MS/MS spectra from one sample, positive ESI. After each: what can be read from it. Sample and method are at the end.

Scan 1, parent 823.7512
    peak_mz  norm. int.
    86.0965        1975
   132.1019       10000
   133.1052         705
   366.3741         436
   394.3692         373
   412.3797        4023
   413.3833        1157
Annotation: Ion C50H99N2O6+, likely [2M+H]+ of C25H49NO3; structure open. Another ion of the same compound would help confirm this. (p = 0.82). It comes off at 9.6 min.
Peaks: 86.0965: C5H12N+; 132.1019: C6H14NO2+; 366.3741: C24H48NO+

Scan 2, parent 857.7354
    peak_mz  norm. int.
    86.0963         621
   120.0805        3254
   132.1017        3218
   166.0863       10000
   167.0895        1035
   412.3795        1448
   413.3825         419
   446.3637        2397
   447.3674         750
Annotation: Small ions: 132.1017 C6H14NO2+, 120.0805 C8H10N+, 86.0963 C5H12N+. It comes off at 9.6 min.

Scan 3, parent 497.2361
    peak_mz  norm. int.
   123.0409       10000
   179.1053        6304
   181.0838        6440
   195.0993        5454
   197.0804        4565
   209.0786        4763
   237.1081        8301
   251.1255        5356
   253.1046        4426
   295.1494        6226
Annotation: Ion C23H38NaO10+, likely [M+Na]+ of C23H38O10; structure open. This scan alone may not settle the call. (p = 0.79). It comes off at 11.6 min.
Peaks: 123.0409: C5H8NaO2+; 181.0838: C8H14NaO3+; 195.0993: C9H16NaO3+; 197.0804: C10H13O4+; 209.0786: C9H14NaO4+; 237.1081: C11H18NaO4+; 251.1255: C12H20NaO4+; 253.1046: C11H18NaO5+

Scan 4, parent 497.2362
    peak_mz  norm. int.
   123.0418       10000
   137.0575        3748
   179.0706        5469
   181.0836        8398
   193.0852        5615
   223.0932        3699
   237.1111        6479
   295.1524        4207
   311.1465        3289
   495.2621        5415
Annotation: Ion C23H38NaO10+, likely [M+Na]+ of C23H38O10; structure open. This scan alone may not settle the call. (p = 0.85). It comes off at 11.4 min.
Peaks: 123.0418: C5H8NaO2+; 137.0575: C6H10NaO2+; 179.0706: C10H11O3+; 181.0836: C8H14NaO3+; 193.0852: C11H13O3+; 223.0932: C10H16NaO4+; 237.1111: C13H17O4+; 311.1465: C14H24NaO6+ (C9H14O4 lost)

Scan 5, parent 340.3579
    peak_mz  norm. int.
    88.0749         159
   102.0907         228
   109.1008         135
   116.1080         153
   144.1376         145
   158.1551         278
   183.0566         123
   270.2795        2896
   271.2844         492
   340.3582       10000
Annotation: Ion formula C22H46NO+; adduct and structure open. This scan alone may not settle the call. (p = 0.94). It comes off at 9.8 min.
Peaks: 88.0749: C4H10NO+; 102.0907: C5H12NO+; 109.1008: C8H13+; 144.1376: C8H18NO+ (C14H28 lost); 270.2795: C17H36NO+ (C5H10 lost); 340.3582: C22H46NO+ (precursor)

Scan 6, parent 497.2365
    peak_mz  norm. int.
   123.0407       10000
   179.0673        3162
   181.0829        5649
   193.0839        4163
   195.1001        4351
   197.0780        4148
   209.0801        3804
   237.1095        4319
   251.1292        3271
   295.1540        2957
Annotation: Ion C23H38NaO10+, likely [M+Na]+ of C23H38O10; structure open. This scan alone may not settle the call. (p = 0.84). It comes off at 11.5 min.
Peaks: 123.0407: C5H8NaO2+; 179.0673: C8H12NaO3+; 181.0829: C8H14NaO3+; 193.0839: C9H14NaO3+; 197.0780: C8H14NaO4+; 209.0801: C11H13O4+; 237.1095: C11H18NaO4+; 295.1540: C16H23O5+

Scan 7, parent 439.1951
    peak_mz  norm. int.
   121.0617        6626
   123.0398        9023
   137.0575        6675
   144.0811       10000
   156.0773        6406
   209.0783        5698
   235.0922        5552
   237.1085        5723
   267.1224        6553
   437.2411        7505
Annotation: Small ions: 144.0811 C10H10N+. It comes off at 10.3 min.

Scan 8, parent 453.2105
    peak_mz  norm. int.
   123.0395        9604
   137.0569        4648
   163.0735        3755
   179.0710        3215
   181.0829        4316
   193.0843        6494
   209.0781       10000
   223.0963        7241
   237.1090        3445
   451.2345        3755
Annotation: Ion C21H34NaO9+, likely [M+Na]+ of C21H34O9; structure open. (p = 0.78). It comes off at 10.7 min.
Peaks: 137.0569: C6H10NaO2+; 163.0735: C8H12NaO2+; 181.0829: C8H14NaO3+; 209.0781: C9H14NaO4+; 223.0963: C12H15O4+; 237.1090: C11H18NaO4+

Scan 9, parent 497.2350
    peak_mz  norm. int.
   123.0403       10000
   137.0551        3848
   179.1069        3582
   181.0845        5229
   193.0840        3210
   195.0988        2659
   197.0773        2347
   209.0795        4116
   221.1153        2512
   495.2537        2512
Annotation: Ion C23H38NaO10+, likely [M+Na]+ of C23H38O10; structure open. This scan alone may not settle the call. (p = 0.83). It comes off at 10.2 min.
Peaks: 179.1069: C11H15O2+; 193.0840: C9H14NaO3+; 195.0988: C9H16NaO3+; 197.0773: C8H14NaO4+; 209.0795: C11H13O4+; 221.1153: C11H18NaO3+

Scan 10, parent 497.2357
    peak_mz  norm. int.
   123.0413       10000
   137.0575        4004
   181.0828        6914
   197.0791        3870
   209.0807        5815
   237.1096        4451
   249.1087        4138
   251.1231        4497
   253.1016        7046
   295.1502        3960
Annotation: Ion C23H38NaO10+, likely [M+Na]+ of C23H38O10; structure open. This scan alone may not settle the call. (p = 0.85). It comes off at 11.5 min.
Peaks: 123.0413: C5H8NaO2+; 137.0575: C6H10NaO2+; 181.0828: C8H14NaO3+; 209.0807: C11H13O4+; 237.1096: C11H18NaO4+; 249.1087: C12H18NaO4+; 253.1016: C20H13+; 295.1502: C14H24NaO5+

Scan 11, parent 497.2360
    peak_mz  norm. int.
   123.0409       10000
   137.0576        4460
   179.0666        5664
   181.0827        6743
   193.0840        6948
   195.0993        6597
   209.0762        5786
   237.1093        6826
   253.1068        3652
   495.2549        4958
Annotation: Tentative composition C23H38NaO10+. This scan alone may not settle the call. (p = 0.72). It comes off at 10.1 min.
Peaks: 123.0409: C5H8NaO2+; 137.0576: C6H10NaO2+; 179.0666: C8H12NaO3+; 181.0827: C8H14NaO3+; 193.0840: C9H14NaO3+; 195.0993: C9H16NaO3+; 237.1093: C11H18NaO4+; 253.1068: C13H17O5+

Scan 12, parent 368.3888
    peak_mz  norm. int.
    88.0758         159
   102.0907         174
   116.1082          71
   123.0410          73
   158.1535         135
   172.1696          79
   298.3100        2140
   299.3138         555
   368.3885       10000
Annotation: Ion C24H50NO+, likely [M+H]+ of C24H49NO; structure open. (p = 0.99). It comes off at 10.3 min.
Candidates for C24H49NO [M+H]+, with the chance of each: amylamine-C19:0, CCCCCCCCCCCCCCCCCCC(=O)NCCCCC (0.13); CCCCCCCCCCCCCCCCCCC(=O)NCCC(C)C (in silico) (0.04); CCCCCCCCCCCCCCCCCCC(=O)NCC(C)CC (in silico) (0.03); something else (0.80)
Peaks: 88.0758: C4H10NO+; 102.0907: C5H12NO+; 158.1535: C9H20NO+; 298.3100: C19H40NO+ (C5H10 lost); 368.3885: C24H50NO+ (precursor)

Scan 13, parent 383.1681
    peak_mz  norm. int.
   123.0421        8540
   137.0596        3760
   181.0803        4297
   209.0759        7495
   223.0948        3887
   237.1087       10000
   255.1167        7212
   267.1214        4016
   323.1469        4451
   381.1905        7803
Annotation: Mass differences fit C2H4O2 to 323.1469, C6H10O4 to 237.1087. It comes off at 11.2 min.

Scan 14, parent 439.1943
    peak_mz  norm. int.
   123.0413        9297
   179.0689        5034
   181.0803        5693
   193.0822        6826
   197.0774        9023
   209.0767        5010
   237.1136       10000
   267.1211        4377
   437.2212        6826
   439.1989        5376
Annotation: Unknown. It comes off at 10.5 min.

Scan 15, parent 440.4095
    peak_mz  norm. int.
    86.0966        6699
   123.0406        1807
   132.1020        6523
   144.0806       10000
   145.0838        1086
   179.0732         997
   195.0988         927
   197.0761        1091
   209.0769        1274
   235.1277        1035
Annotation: Ion C27H54NO3+, likely [M+H]+ of C27H53NO3; structure open. It comes off at 10.1 min.

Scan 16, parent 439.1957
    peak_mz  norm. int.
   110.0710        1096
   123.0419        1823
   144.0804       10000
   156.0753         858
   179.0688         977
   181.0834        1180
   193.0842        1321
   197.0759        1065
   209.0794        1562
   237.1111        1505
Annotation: Small ions: 144.0804 C10H10N+, 110.0710 C5H8N3+. It comes off at 10.0 min.

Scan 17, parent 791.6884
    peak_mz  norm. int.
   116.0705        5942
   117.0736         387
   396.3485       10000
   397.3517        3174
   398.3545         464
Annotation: Tentative composition C48H91N2O6+. Another ion of the same compound would help confirm this. (p = 0.66). It comes off at 9.4 min.
Peaks: 116.0705: C5H10NO2+

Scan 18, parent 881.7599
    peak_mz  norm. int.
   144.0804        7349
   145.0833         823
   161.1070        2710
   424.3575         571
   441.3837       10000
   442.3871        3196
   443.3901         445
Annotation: The ion at 441.3837 would be the monomer if this is a proton-bound dimer. Small ions: 161.1070 C10H13N2+, 144.0804 C10H10N+. It comes off at 9.9 min.

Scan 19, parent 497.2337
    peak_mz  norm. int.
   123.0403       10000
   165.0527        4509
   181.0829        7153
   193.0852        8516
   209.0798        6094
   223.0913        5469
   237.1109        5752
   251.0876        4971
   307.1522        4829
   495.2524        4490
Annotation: Ion C23H38NaO10+, likely [M+Na]+ of C23H38O10; structure open. This scan alone may not settle the call. (p = 0.76). It comes off at 11.1 min.
Peaks: 165.0527: C7H10NaO3+; 181.0829: C8H14NaO3+; 193.0852: C11H13O3+; 209.0798: C11H13O4+; 237.1109: C13H17O4+; 251.0876: C11H16NaO5+

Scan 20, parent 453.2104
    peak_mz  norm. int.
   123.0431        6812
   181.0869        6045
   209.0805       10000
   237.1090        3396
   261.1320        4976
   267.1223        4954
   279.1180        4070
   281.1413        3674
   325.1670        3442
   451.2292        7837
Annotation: Tentative composition C21H34NaO9+. (p = 0.56). It comes off at 10.9 min.
Peaks: 123.0431: C7H7O2+; 209.0805: C11H13O4+; 237.1090: C11H18NaO4+; 261.1320: C12H21O6+ (C9H13NaO3 lost); 267.1223: C14H19O5+ (C7H15NaO4 lost)

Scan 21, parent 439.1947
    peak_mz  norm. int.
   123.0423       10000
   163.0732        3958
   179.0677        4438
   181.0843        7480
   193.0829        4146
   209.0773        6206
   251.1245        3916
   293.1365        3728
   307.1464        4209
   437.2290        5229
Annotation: Mass differences fit C6H10O4 to 293.1365. It comes off at 10.6 min.

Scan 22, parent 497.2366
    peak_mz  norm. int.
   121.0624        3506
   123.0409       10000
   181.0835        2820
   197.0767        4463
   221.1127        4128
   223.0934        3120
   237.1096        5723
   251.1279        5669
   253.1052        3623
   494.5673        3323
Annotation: Ion C23H38NaO10+, likely [M+Na]+ of C23H38O10; structure open. This scan alone may not settle the call. (p = 0.83). It comes off at 10.3 min.
Peaks: 121.0624: C6H10NaO+; 123.0409: C5H8NaO2+; 181.0835: C8H14NaO3+; 223.0934: C10H16NaO4+; 237.1096: C11H18NaO4+; 251.1279: C14H19O4+; 253.1052: C11H18NaO5+

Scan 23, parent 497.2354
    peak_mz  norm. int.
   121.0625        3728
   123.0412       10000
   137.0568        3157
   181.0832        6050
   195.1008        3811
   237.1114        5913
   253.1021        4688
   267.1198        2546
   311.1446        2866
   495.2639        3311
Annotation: Ion C23H38NaO10+, likely [M+Na]+ of C23H38O10; structure open. This scan alone may not settle the call. (p = 0.81). It comes off at 11.6 min.
Peaks: 121.0625: C6H10NaO+; 123.0412: C5H8NaO2+; 137.0568: C6H10NaO2+; 181.0832: C8H14NaO3+; 195.1008: C11H15O3+; 237.1114: C13H17O4+; 267.1198: C12H20NaO5+; 311.1446: C14H24NaO6+ (C9H14O4 lost)

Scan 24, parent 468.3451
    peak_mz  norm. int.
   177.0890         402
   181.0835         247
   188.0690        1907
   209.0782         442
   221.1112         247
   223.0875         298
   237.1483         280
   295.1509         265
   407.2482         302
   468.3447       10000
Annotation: Ion formula C28H47NNaO3+; adduct and structure open. Another ion of the same compound would help confirm this. It comes off at 9.5 min.

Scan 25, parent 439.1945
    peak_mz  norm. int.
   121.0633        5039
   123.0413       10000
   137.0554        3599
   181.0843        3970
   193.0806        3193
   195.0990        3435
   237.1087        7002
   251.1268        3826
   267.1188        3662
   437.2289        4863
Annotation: No annotation. It comes off at 11.6 min.

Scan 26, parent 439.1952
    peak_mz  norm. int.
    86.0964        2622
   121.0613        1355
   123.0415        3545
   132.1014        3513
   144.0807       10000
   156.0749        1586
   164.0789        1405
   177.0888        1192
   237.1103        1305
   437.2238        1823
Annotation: Small ions: 144.0807 C10H10N+, 86.0964 C5H12N+. It comes off at 10.1 min.

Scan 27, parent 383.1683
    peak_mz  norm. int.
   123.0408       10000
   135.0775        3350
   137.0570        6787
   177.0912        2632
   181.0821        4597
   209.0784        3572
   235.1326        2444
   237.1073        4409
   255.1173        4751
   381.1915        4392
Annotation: Ion C17H28NaO8+, likely [M+Na]+ of C17H28O8; structure open. This scan alone may not settle the call. (p = 0.83). It comes off at 10.7 min.
Peaks: 123.0408: C5H8NaO2+; 135.0775: C7H12NaO+; 137.0570: C6H10NaO2+; 177.0912: C11H13O2+; 209.0784: C9H14NaO4+ (C8H14O4 lost); 235.1326: C14H19O3+ (C3H9NaO5 lost)

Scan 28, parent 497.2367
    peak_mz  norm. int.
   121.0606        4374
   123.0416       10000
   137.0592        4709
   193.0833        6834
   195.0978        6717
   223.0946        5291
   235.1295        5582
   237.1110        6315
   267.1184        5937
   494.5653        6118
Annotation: Ion C23H38NaO10+, likely [M+Na]+ of C23H38O10; structure open. This scan alone may not settle the call. (p = 0.83). It comes off at 10.3 min.
Peaks: 123.0416: C5H8NaO2+; 137.0592: C8H9O2+; 193.0833: C9H14NaO3+; 195.0978: C9H16NaO3+; 223.0946: C10H16NaO4+; 235.1295: C12H20NaO3+; 237.1110: C13H17O4+; 267.1184: C12H20NaO5+

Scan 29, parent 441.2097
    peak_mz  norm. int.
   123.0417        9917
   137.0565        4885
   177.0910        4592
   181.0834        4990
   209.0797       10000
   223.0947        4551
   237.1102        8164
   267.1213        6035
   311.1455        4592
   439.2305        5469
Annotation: Formula candidates: C20H34NaO9+ (score 0.17, explains 86%). It comes off at 9.7 min.

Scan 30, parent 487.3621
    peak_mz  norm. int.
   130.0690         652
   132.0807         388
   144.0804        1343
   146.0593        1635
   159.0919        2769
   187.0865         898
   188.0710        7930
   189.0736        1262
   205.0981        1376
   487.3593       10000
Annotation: Small ions: 159.0919 C10H11N2+, 144.0804 C10H10N+. It comes off at 9.5 min.

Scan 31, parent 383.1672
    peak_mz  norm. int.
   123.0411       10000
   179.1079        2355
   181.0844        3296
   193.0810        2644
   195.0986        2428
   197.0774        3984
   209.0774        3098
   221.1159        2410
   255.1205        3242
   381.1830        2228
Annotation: Ion C17H28NaO8+, likely [M+Na]+ of C17H28O8; structure open. This scan alone may not settle the call. (p = 0.81). It comes off at 10.2 min.
Peaks: 123.0411: C5H8NaO2+; 195.0986: C9H16NaO3+ (C8H12O5 lost); 197.0774: C8H14NaO4+ (C9H14O4 lost); 209.0774: C9H14NaO4+ (C8H14O4 lost); 221.1159: C13H17O3+ (C4H11NaO5 lost); 255.1205: C11H20NaO5+ (C6H8O3 lost)

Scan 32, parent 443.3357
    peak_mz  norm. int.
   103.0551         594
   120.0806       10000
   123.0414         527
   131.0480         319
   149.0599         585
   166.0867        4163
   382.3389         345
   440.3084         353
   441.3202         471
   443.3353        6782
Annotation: Small ions: 166.0867 C9H12NO2+, 120.0806 C8H10N+. It comes off at 9.6 min.

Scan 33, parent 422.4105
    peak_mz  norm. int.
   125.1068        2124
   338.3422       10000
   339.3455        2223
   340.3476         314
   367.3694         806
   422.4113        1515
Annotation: Formula candidates: C26H52N3O+ (score 0.74, explains 63%). If right, neutral C26H51N3O, [M+H]+. If C26H52N3O+: main product ions: 367.3694 C23H47N2O+, 338.3422 C22H44NO+, 125.1068 C7H13N2+. It comes off at 9.9 min.

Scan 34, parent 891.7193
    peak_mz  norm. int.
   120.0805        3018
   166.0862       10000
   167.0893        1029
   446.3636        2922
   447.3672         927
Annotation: Tentative composition C56H95N2O6+. Another ion of the same compound would help confirm this. (p = 0.64). It comes off at 9.5 min.
Peaks: 120.0805: C8H10N+; 166.0862: C9H12NO2+; 446.3636: C28H48NO3+

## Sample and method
Mass spectrometer: maXis
Sample metadata: run type: standard; method: LC-MS/MS positive mode, maXis Q-ToF; material: synthetic N-acyl amide mixture from C19:0 fatty acid
Project: Synthetic mixtures of acyl amides
